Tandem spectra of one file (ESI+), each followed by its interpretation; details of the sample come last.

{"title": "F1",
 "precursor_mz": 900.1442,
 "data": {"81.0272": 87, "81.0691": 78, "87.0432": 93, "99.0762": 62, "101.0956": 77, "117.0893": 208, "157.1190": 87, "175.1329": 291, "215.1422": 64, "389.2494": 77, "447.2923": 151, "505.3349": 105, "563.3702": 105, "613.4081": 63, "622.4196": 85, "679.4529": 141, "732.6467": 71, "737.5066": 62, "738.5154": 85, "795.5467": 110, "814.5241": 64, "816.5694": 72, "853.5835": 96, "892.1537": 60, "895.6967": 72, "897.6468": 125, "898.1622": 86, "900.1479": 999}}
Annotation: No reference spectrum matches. No formula scored well. Small ions: 87.0432 C4H7O2+, 81.0691 C6H9+. RT = 558 s

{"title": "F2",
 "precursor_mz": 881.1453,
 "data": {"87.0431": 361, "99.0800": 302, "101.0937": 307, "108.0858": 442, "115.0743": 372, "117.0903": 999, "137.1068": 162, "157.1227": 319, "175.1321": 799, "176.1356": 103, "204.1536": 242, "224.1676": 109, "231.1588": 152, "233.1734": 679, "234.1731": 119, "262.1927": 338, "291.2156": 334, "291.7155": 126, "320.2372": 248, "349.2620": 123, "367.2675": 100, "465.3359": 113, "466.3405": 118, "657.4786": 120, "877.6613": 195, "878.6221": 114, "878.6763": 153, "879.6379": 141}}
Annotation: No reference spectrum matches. No formula scored well. Small ions: 157.1227 C9H17O2+, 137.1068 C8H13N2+, 87.0431 C4H7O2+. RT = 562 s

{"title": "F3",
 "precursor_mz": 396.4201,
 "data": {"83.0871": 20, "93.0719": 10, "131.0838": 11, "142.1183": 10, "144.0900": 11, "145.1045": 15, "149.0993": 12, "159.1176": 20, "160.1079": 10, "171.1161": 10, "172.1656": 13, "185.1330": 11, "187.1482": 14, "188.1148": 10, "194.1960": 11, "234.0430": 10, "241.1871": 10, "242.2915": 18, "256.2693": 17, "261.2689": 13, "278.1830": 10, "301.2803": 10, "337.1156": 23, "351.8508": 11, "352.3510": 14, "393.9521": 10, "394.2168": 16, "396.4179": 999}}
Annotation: Ion formula probably C26H54NO+. A better scan would help confirm this. RT = 563 s

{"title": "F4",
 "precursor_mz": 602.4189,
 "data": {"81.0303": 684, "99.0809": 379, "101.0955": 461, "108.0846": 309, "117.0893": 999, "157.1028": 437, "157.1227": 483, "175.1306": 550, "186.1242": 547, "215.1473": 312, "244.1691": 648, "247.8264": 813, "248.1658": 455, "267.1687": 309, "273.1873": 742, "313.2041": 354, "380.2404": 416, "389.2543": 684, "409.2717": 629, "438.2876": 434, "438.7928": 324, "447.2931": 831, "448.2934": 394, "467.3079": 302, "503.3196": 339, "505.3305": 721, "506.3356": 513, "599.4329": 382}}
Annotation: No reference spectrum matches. No formula scored well. Small ions: 157.1227 C9H17O2+, 99.0809 C6H11O+. RT = 564 s

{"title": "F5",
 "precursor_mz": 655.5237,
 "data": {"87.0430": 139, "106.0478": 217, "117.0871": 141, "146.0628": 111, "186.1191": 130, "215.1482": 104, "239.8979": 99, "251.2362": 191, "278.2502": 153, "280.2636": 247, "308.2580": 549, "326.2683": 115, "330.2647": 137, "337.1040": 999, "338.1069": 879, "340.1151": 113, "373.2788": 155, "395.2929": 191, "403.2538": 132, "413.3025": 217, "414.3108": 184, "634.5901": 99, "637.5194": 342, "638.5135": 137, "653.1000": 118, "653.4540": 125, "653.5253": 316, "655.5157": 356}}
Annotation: Ion formula probably C37H71N2O7+. RT = 564 s

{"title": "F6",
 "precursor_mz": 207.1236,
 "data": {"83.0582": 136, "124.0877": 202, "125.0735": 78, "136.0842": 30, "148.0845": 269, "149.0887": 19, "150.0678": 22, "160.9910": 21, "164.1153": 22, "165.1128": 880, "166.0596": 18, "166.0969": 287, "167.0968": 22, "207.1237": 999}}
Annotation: Composition C10H15N4O+; not identified further. A better scan would help confirm this. RT = 568 s.
Peak assignments: 207.1237: C10H15N4O+ (precursor); 166.0969: C8H12N3O+ loss of C2H3N; 165.1128: C8H13N4+ loss of C2H2O

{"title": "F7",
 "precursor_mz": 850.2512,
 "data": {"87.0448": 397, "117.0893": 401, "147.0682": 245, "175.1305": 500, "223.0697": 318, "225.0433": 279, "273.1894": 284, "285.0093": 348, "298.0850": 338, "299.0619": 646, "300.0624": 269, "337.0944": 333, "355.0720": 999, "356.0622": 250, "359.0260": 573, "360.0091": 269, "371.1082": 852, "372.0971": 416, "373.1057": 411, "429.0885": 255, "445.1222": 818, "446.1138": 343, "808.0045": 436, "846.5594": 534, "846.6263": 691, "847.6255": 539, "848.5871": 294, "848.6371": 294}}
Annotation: Likely siloxane background ion. A better scan would help confirm this. RT = 569 s

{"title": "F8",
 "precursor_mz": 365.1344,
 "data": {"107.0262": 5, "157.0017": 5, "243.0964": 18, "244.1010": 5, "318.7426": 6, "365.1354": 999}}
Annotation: Ion formula probably C20H22NaO5+. A better scan would help confirm this. RT = 569 s

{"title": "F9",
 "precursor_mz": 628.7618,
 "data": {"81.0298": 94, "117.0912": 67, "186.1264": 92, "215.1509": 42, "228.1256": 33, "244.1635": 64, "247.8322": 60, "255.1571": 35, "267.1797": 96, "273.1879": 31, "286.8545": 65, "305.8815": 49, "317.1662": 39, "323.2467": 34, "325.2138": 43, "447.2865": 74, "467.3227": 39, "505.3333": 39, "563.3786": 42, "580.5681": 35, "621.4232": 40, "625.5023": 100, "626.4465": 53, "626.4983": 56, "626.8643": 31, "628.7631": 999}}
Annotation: Likely inorganic or metal-containing ion. A better scan would help confirm this. RT = 570 s

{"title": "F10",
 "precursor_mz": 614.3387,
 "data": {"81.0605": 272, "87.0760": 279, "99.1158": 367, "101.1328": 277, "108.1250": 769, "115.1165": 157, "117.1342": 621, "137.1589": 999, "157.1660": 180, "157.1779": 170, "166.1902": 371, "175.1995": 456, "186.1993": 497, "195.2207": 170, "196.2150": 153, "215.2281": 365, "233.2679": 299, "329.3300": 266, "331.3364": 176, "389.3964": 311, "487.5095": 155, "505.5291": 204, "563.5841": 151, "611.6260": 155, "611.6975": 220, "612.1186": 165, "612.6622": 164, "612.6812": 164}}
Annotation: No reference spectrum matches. No formula scored well. Small ions: 101.1328 C7H17+, 99.1158 C7H15+. RT = 576 s

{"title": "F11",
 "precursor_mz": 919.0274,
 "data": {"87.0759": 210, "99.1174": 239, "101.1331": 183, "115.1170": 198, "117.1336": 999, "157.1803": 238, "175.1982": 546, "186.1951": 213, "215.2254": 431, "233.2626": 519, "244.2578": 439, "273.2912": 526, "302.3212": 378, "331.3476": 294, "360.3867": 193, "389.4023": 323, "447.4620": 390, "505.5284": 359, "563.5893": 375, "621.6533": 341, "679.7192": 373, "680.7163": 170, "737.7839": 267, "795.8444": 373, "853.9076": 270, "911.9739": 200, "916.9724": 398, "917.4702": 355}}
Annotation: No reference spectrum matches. No formula scored well. Small ions: 101.1331 C7H17+, 99.1174 C7H15+. RT = 577 s

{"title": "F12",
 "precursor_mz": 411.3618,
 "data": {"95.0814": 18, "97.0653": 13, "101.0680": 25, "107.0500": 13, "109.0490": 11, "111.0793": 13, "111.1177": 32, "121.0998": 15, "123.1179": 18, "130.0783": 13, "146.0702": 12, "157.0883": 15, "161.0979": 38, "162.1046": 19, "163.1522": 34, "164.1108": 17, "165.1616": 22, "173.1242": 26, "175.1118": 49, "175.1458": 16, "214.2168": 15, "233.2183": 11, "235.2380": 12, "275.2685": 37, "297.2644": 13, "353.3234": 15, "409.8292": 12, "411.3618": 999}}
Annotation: Ion formula probably C29H47O+. RT = 579 s

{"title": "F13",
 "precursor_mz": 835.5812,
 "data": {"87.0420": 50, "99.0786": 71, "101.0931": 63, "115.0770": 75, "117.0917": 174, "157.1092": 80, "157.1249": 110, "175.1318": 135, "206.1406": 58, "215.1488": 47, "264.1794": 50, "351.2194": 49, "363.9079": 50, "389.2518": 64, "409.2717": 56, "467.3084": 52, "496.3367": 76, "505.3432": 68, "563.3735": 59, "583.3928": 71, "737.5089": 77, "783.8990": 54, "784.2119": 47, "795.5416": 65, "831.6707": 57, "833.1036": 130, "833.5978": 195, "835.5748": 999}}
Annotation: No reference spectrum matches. No formula scored well. Small ions: 117.0917 C6H13O2+. RT = 581 s

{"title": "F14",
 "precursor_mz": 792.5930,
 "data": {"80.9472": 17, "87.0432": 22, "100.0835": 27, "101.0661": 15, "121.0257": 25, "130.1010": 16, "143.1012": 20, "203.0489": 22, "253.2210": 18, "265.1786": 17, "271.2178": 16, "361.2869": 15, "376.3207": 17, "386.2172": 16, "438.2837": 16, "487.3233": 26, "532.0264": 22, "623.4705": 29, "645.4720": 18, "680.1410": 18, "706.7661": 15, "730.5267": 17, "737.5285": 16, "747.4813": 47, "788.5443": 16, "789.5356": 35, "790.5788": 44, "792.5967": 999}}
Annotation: Ion formula probably C44H83NNaO9+. This ion alone may not settle the call. RT = 581 s

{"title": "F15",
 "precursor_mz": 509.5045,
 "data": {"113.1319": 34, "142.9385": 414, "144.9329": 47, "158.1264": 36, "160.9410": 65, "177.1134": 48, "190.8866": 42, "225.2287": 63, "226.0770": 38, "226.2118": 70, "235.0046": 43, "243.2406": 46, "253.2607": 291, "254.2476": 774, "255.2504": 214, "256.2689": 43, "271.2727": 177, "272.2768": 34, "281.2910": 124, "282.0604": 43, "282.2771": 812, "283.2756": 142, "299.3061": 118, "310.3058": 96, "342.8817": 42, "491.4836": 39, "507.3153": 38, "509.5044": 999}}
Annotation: [M+H]+ of C32H64N2O2; a weak lead is N-[2-(tetradecanoylamino)ethyl]hexadecanamide, CCCCCCCCCCCCCCCC(=O)NCCNC(=O)CCCCCCCCCCCCC or something close to it. A better scan would help confirm this. RT = 582 s.
Peak assignments: 509.5044: C32H65N2O2+ (precursor); 299.3061: C18H39N2O+; 283.2756: C17H35N2O+; 282.2771: C18H36NO+; 271.2727: C16H35N2O+; 254.2476: C16H32NO+; 113.1319: C8H17+
Possible structures for C32H64N2O2 [M+H]+ (probability): 0.61 N-[2-(tetradecanoylamino)ethyl]hexadecanamide, CCCCCCCCCCCCCCCC(=O)NCCNC(=O)CCCCCCCCCCCCC; 0.39 something else

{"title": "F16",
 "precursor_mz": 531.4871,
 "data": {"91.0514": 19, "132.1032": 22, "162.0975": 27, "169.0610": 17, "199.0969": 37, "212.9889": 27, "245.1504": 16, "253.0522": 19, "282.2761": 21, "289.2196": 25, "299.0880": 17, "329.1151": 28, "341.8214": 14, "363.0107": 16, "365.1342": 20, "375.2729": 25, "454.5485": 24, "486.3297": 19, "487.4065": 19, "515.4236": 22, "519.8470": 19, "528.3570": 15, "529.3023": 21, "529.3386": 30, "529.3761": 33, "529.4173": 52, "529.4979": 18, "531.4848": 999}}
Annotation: Ion formula probably C32H64N2NaO2+. This ion alone may not settle the call. RT = 583 s

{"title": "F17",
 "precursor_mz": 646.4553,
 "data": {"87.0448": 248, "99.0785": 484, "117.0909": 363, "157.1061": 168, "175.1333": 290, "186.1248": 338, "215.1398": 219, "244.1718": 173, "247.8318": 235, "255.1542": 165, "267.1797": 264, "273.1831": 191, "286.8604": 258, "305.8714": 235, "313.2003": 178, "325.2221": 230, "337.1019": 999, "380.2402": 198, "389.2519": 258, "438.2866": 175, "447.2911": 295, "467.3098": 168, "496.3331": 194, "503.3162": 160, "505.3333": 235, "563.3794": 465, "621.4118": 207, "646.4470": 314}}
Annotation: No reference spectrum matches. No formula scored well. Small ions: 117.0909 C6H13O2+, 87.0448 C4H7O2+. RT = 585 s

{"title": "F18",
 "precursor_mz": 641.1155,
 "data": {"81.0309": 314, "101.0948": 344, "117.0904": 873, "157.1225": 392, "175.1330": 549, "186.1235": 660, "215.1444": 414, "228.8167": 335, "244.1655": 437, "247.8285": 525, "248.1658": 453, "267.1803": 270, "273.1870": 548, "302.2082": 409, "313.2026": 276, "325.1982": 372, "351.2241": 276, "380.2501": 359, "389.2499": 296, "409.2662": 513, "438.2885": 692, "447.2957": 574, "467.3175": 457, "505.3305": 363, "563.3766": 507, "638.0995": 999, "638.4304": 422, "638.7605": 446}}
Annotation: Ion formula probably C30H25O16+. A better scan would help confirm this. Much of the strong signal is not assigned to this ion. RT = 587 s

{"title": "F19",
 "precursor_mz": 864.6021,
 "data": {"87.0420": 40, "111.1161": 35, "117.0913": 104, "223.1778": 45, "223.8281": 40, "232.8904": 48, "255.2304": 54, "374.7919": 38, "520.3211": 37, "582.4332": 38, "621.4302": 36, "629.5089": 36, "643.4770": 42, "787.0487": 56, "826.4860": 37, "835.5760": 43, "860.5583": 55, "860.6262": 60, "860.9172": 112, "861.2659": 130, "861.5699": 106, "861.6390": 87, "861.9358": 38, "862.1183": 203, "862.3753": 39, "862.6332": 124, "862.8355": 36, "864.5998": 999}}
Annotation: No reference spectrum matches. No formula scored well. Small ions: 117.0913 C6H13O2+, 111.1161 C8H15+. RT = 592 s

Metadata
Organism or sample type: Homo sapiens
Mass spectrometer: maXis
Preparation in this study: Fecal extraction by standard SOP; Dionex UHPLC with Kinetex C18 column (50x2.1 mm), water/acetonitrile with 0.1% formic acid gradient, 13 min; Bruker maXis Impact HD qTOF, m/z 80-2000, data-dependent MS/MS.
Material: feces
Dataset: Danone fermentation study
Tags: fecal, fermentation, fermented foods
